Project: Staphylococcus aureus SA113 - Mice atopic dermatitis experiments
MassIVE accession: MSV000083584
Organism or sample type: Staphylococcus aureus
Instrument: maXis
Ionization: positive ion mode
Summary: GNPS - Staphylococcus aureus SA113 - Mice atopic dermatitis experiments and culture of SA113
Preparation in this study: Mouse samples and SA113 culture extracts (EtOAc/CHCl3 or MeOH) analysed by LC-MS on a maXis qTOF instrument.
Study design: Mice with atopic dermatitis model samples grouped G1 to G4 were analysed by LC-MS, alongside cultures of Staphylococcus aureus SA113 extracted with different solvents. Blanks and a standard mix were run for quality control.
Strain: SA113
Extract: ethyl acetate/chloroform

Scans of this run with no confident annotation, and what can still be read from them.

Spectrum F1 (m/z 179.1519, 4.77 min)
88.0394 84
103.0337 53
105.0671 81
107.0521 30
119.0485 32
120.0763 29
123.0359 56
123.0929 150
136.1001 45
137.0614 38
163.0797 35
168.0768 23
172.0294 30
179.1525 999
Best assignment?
No confident formula. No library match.

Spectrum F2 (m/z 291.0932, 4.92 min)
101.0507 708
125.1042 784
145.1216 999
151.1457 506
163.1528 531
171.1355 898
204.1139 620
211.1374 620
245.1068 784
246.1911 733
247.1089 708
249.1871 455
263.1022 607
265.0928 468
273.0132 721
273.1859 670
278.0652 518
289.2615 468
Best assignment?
Precursor loses CO to 263.1022, SO3 to 211.1374. No confident formula. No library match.

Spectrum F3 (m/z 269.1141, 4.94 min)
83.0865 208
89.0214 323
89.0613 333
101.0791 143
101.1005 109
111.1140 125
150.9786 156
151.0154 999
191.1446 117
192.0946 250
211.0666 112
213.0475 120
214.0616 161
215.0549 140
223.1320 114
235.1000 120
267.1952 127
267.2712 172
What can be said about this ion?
By mass alone: 89.0613 C4H9O2+, 83.0865 C6H11+. Commonly read as 89.0613 (polyethylene glycol unit), though other structures fit. No confident formula. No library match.

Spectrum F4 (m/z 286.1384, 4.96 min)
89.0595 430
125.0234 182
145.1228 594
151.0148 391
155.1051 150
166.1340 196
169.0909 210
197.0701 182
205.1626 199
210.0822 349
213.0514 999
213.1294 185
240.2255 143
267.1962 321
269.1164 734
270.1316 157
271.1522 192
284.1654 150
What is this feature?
Precursor loses NH3 to 269.1164, C2H8NO4P to 145.1228. By mass alone: 89.0595 C4H9O2+. Commonly read as 89.0595 (polyethylene glycol unit), though other structures fit. Ranked ion formulas (unconfirmed): C12H20N3O5+, score 0.09. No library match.

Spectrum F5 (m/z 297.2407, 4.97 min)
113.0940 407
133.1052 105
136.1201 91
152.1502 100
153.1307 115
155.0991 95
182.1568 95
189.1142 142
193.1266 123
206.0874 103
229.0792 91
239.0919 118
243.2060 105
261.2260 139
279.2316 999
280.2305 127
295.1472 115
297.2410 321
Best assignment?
Ion formula probably C18H33O3+.

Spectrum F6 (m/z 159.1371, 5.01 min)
80.0582 129
81.0655 94
89.0592 236
97.1013 104 C7H13+ (C2H6O2 lost)
98.0955 53
100.0740 226
103.0721 275
109.0889 118
115.9683 60
123.1167 734 C9H15+ (2 H2O lost)
135.9493 34
139.1084 136
140.1185 115
159.1400 999 C9H19O2+ precursor
Identity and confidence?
Likely formula C9H18O2 ([M+H]+, ion C9H19O2+). Estimated probability 0.72.
Structure candidates for C9H18O2 [M+H]+, most likely first: 2-(3-hydroxybutan-2-yl)cyclopentan-1-ol, CC(O)C(C)C1CCCC1O (0.09); 2-(1-hydroxyethyl)-4-methylcyclohexan-1-ol, CC1CCC(O)C(C(C)O)C1 (0.04); 5-ethylhept-6-ene-2,4-diol, C=CC(CC)C(O)CC(C)O (0.03); something else (0.84)

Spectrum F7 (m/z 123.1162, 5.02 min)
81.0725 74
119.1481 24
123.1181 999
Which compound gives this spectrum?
Ion formula probably C9H15+. May be an in-source fragment.

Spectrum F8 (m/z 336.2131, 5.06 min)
87.1171 27
119.0507 28
123.0382 30
136.0786 187
137.0747 29
149.0939 29
153.0927 26
155.1455 40
165.0563 214 C9H9O3+ (C10H21NO lost)
175.0556 24
181.9928 32
182.0833 999 C9H12NO3+ (C10H18O lost)
183.0832 87
248.0966 24
290.2096 43 C18H28NO2+ (CH2O2 lost)
291.2091 57
315.1700 24
336.2173 133 C19H30NO4+ precursor
Which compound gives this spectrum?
Likely C10:0 N-Acyl Tyrosine, CCCCCCCCCC(=O)NC(Cc1ccc(O)cc1)C(=O)O (C19H29NO4, [M+H]+). Class: Carboxylic acids and derivatives. This scan alone may not settle the call. Estimated probability 0.71.
Structure candidates for C19H29NO4 [M+H]+, most likely first: C10:0 N-Acyl Tyrosine, CCCCCCCCCC(=O)NC(Cc1ccc(O)cc1)C(=O)O (0.71); something else (0.29)

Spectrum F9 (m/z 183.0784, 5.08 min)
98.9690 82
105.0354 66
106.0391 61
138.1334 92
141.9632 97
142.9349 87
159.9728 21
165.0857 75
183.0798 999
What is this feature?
Ion formula probably C13H11O+.

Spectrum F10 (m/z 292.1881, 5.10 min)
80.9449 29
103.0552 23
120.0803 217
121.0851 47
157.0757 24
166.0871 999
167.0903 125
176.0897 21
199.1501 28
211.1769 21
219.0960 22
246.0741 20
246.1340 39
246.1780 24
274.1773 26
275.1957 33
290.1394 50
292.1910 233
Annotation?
Ranked ion formulas (unconfirmed): C17H26NO3+, score 0.91. The first would be C17H25NO3 as [M+H]+. Assuming C17H26NO3+: fragment formulas: 166.0871 C9H12NO2+, 120.0803 C8H10N+. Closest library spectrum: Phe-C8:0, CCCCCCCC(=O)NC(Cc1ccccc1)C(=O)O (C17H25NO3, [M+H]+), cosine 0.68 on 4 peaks; too weak to name it.

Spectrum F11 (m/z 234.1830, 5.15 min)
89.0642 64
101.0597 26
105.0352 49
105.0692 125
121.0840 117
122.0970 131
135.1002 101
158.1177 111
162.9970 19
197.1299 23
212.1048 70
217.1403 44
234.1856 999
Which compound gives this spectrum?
Likely formula C15H23NO ([M+H]+, ion C15H24NO+).

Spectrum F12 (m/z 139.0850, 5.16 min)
98.9812 60
121.0606 51
121.0780 156 C7H9N2+ (H2O lost)
139.0867 999 C7H11N2O+ precursor
Which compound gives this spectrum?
Ion formula probably C7H11N2O+. Estimated probability 0.61.
Structure candidates for C7H10N2O [M+H]+, most likely first: (5-cyclopropyl-1H-imidazol-2-yl)methanol, OCc1ncc(C2CC2)[nH]1 (0.11); (4-amino-5-methyl-3-pyridinyl)methanol, Cc1cncc(CO)c1N (0.04); (2-cyclopropyl-1H-imidazol-5-yl)methanol, OCc1cnc(C2CC2)[nH]1 (0.03); something else (0.82)

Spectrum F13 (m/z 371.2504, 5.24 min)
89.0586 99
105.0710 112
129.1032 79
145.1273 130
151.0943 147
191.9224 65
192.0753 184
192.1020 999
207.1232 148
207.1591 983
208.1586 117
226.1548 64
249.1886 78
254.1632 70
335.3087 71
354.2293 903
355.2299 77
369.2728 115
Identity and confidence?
Precursor loses NH3 to 354.2293. By mass alone: 105.0710 C8H9+, 89.0586 C4H9O2+. Ranked ion formulas (unconfirmed): C19H35N2O5+, score 0.20. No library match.

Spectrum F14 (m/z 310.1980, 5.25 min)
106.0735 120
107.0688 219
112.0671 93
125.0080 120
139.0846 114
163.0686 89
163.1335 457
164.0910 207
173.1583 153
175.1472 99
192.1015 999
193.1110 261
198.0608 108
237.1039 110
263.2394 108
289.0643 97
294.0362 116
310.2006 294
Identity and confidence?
Ranked ion formulas (unconfirmed): C17H28NO4+, score 0.28. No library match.

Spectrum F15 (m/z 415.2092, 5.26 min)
99.0418 55
119.0869 999 C9H11+
120.0904 225
129.0586 99
133.0623 60
135.0773 334
163.1233 65
183.0956 53
191.1074 68 C12H15O2+
217.0958 51
227.1227 69
227.1597 58
251.1844 57
263.1244 50
278.1855 60
287.1321 58
399.2489 90
413.2036 94
What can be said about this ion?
Likely formula C24H30O6 ([M+H]+, ion C24H31O6+). Estimated probability 0.79.

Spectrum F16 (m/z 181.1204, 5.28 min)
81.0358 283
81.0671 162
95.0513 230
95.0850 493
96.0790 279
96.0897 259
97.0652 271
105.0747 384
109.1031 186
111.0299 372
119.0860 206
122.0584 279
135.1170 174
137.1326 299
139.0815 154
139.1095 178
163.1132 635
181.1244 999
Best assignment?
Likely formula C11H16O2 ([M+H]+, ion C11H17O2+).

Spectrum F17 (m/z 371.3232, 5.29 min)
123.1047 35
143.0685 43
145.1201 26
183.1389 23
187.0579 23
192.1144 24
207.1463 30
208.1628 22
237.1134 27
249.1162 27
253.0163 25
268.2627 999 C17H34NO+ (C4H9NO2 lost)
269.2698 218
276.2036 28
311.1347 26
335.1509 23
354.2239 50
371.3250 313 C21H43N2O3+ precursor
Which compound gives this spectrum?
Ion formula probably C21H43N2O3+. This scan alone may not settle the call. Estimated probability 0.75.

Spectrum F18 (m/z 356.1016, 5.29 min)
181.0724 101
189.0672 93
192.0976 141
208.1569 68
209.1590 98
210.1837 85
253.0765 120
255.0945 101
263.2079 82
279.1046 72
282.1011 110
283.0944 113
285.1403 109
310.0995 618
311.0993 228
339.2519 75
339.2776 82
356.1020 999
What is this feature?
Precursor loses CH2O2 to 310.0995. Ranked ion formulas (unconfirmed): C18H18N3O3S+, score 0.17. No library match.

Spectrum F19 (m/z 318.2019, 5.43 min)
93.0680 37
97.0672 41
120.0841 47
135.1174 32
149.0592 30
163.8073 27
166.0868 999 C9H12NO2+ (C10H16O lost)
167.0889 136
176.0849 24
190.1342 37
191.0738 41
256.1682 41 C17H22NO+ (C2H6O2 lost)
259.1354 26
272.1972 45
278.1459 26
280.2626 31
301.1990 39
318.2057 149 C19H28NO3+ precursor
Annotation?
Ion formula probably C19H28NO3+. Class: Carboxylic acids and derivatives. Estimated probability 0.60.

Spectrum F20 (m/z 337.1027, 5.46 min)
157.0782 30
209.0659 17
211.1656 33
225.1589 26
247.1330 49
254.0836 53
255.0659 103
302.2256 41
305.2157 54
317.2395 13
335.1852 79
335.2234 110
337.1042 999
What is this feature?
Composition C18H18NaO5+; not identified further. This ion alone may not settle the call.

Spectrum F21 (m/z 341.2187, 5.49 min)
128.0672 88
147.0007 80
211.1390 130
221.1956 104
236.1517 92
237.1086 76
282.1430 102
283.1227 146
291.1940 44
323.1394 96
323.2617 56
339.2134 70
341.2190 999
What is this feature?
Ion formula probably C19H30N2NaO2+. This ion alone may not settle the call.

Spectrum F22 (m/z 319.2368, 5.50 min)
120.0814 999 C8H10N+ (C11H21NO2 lost)
123.0793 63 C8H11O+ (C11H20N2O lost)
163.1486 47 C12H19+ (C7H12N2O2 lost)
166.0825 101
203.0170 54
228.1289 56
239.1341 80
249.0693 56
253.0869 53
274.1683 46
274.2187 535 C18H28NO+ (CH3NO lost)
275.1604 54
275.2210 58
276.1221 63
302.1515 88
302.2141 574 C19H28NO2+ (NH3 lost)
303.2215 232
313.1361 54
Which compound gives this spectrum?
Likely formula C19H30N2O2 ([M+H]+, ion C19H31N2O2+). Estimated probability 0.82.

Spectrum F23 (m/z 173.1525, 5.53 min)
103.0765 397 C5H11O2+ (C5H10 lost)
132.1105 195
173.1556 999 C10H21O2+ precursor
What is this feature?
Likely formula C10H20O2 ([M+H]+, ion C10H21O2+). This scan alone may not settle the call. Estimated probability 0.88.
Structure candidates for C10H20O2 [M+H]+, most likely first: Capric acid, CCCCCCCCCC(=O)O (0.35); Methyl nonanoate, CCCCCCCCC(=O)OC (0.18); Octyl acetate, CCCCCCCCOC(C)=O (0.11); something else (0.36)

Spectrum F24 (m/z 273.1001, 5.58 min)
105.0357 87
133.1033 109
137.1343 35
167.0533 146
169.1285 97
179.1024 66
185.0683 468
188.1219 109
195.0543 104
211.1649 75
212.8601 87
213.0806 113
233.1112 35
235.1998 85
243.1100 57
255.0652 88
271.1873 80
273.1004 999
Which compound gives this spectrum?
Precursor loses C2H4O2 to 213.0806, C6H6 to 195.0543. By mass alone: 137.1343 C10H17+. No confident formula. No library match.

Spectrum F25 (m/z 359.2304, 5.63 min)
130.0708 58
146.0582 63
159.0930 206 C10H11N2+
160.1004 108
171.0699 52
179.1408 55 C7H19N2O3+ (C14H12 lost)
180.0354 53
187.0667 49
188.0699 565 C11H10NO2+ (C10H21NO lost)
189.0793 66
205.0665 46
205.0976 999 C11H13N2O2+ (C10H18O lost)
206.1004 97
266.1306 47
313.2277 120 C20H29N2O+ (CH2O2 lost)
314.2268 71
320.8963 45
359.2319 500 C21H31N2O3+ precursor
What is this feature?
Tentatively C10:0 N-Acyl Tryptophan, CCCCCCCCCC(=O)NC(Cc1c[nH]c2ccccc12)C(=O)O (C21H30N2O3, [M+H]+). Class: Carboxylic acids and derivatives. Estimated probability 0.52.
Structure candidates for C21H30N2O3 [M+H]+, most likely first: C10:0 N-Acyl Tryptophan, CCCCCCCCCC(=O)NC(Cc1c[nH]c2ccccc12)C(=O)O (0.52); something else (0.48)
